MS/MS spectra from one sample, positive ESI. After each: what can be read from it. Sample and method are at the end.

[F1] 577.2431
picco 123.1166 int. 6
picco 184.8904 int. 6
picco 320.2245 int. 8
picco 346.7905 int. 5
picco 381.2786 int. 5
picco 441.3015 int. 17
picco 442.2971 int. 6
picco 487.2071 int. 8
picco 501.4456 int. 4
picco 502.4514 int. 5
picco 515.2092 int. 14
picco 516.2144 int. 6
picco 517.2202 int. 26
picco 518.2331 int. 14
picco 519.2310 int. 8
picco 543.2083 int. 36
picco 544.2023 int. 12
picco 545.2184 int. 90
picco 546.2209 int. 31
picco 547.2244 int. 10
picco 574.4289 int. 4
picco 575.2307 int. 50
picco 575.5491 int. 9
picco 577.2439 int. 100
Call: Mass differences fit C2H4O2 to 517.2202. Small ions: 123.1166 C9H15+. Formula: undetermined. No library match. RT 9.4 min.

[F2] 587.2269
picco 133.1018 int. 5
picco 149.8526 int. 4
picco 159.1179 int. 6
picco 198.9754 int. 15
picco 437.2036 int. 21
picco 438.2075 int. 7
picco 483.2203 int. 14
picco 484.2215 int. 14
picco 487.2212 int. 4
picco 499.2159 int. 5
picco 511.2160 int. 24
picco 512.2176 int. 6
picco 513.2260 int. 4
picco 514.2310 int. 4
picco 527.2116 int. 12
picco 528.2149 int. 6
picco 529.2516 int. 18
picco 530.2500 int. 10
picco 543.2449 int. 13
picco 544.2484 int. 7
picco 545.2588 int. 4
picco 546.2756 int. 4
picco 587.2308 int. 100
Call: Mass differences fit C2H2O3 to 513.2260. Small ions: 133.1018 C10H13+. Formula: undetermined. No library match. RT 7.7 min.

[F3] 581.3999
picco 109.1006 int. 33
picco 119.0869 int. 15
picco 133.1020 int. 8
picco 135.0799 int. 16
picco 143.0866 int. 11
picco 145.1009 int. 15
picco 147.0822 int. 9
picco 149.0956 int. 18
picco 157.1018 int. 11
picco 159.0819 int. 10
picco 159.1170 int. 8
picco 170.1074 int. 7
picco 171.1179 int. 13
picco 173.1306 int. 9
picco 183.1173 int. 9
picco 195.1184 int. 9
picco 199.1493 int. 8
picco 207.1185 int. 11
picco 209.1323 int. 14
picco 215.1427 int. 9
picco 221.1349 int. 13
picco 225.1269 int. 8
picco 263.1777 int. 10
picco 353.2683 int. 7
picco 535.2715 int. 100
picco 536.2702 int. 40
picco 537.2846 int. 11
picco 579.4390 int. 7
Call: Small ions: 159.1170 C12H15+, 157.1018 C12H13+, 145.1009 C11H13+, 133.1020 C10H13+, 109.1006 C8H13+. Formula: undetermined. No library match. RT 7.7 min.

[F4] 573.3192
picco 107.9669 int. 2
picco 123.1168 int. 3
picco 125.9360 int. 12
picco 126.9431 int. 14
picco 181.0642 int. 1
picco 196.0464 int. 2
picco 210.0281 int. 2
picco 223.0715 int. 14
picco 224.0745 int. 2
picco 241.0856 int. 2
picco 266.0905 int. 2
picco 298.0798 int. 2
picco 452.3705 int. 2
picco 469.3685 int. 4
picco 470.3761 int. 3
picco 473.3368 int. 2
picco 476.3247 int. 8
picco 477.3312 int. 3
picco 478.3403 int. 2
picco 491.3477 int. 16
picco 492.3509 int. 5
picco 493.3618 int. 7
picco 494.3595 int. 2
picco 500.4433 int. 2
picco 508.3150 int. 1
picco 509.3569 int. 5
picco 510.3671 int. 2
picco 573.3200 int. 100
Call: Mass differences fit SO3 to 493.3618. Small ions: 123.1168 C9H15+. Formula: undetermined. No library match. RT 9.6 min.

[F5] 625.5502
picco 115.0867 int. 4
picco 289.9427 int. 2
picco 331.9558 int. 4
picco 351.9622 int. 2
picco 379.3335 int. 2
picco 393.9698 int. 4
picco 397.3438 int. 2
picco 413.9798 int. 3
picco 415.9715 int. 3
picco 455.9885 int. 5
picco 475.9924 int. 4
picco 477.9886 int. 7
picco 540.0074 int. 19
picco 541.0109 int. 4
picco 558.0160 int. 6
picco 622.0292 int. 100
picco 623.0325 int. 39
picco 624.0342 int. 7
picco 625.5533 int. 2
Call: The ion is C37H73N2O5+. Some main peaks are unassigned, so the spectrum may be mixed. RT 9.3 min.

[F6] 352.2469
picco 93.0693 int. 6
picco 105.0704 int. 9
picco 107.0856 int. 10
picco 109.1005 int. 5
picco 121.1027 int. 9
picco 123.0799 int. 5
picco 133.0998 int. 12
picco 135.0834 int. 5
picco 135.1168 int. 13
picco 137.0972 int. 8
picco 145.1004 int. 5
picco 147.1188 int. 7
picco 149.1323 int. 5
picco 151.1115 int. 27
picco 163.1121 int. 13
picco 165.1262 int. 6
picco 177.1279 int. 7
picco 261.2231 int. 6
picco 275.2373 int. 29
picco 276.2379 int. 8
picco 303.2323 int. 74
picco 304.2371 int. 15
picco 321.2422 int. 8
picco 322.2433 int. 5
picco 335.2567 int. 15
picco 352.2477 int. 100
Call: The ion is C18H35NNaO4+. Another ion of the same compound would help confirm this. RT 7.0 min.

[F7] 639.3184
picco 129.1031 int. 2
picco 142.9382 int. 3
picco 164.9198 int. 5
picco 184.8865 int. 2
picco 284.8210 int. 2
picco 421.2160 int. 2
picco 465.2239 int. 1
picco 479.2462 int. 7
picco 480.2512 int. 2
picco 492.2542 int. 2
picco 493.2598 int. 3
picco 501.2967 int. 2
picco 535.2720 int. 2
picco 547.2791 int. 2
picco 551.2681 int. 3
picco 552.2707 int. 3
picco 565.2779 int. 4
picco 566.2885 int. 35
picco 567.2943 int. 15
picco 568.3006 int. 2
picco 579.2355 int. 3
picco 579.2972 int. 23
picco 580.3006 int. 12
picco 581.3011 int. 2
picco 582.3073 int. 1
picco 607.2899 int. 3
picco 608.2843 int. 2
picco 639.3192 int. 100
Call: Mass differences fit C2H4O2 to 579.2972. Small ions: 129.1031 C6H13N2O+. Formula: undetermined. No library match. RT 8.9 min.

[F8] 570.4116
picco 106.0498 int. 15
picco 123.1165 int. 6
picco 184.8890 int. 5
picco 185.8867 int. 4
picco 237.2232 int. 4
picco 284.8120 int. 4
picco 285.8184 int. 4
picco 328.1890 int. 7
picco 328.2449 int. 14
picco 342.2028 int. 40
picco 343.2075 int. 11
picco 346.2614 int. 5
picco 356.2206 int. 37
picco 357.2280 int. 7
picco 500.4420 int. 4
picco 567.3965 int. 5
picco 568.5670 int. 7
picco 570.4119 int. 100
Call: Small ions: 123.1165 C9H15+, 106.0498 C3H8NO3+. Formula: undetermined. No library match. RT 10.0 min.

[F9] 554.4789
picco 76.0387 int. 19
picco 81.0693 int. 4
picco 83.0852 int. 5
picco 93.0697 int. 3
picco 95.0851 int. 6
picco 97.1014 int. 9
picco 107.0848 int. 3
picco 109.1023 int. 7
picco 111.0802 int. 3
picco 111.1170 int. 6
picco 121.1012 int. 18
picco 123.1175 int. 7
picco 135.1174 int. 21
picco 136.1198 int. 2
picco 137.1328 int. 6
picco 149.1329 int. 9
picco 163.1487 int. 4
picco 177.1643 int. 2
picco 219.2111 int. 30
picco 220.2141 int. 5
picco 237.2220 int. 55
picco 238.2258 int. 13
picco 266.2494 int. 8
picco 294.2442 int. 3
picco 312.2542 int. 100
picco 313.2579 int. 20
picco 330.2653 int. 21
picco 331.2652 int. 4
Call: [M+H]+ of C33H63NO5; a weak lead is CC(C)CCCCCCCCCCCC(=O)OC(CCCCCCCCCCC(C)C)CC(=O)NCC(=O)O or something close to it. Likely class: Carboxylic acids and derivatives. RT 10.5 min.
Assigned peaks: m/z 330.2653 C18H36NO4+; m/z 312.2542 C18H34NO3+; m/z 237.2220 C16H29O+; m/z 219.2111 C16H27+; m/z 163.1487 C12H19+; m/z 149.1329 C11H17+; m/z 137.1328 C10H17+; m/z 135.1174 C10H15+; m/z 123.1175 C9H15+; m/z 121.1012 C9H13+; m/z 111.1170 C8H15+; m/z 97.1014 C7H13+; m/z 95.0851 C7H11+; m/z 83.0852 C6H11+; m/z 81.0693 C6H9+; m/z 76.0387 C2H6NO2+
Ranked candidates for C33H63NO5 [M+H]+: CC(C)CCCCCCCCCCCC(=O)OC(CCCCCCCCCCC(C)C)CC(=O)NCC(=O)O (0.11); Topostin B-553, CCCCCCCCCCCCCC(CC(=O)NCC(=O)O)OC(=O)CCCCCCCCCCCC(C)C (0.08); none of these (0.81)

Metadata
Organism: Kyphosus hawaiiensis
Instrument: maXis
Preparation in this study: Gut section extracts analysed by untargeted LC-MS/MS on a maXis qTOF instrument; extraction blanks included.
Setting: farmed
Material: hindgut
Treatment: Sargassum diet
Data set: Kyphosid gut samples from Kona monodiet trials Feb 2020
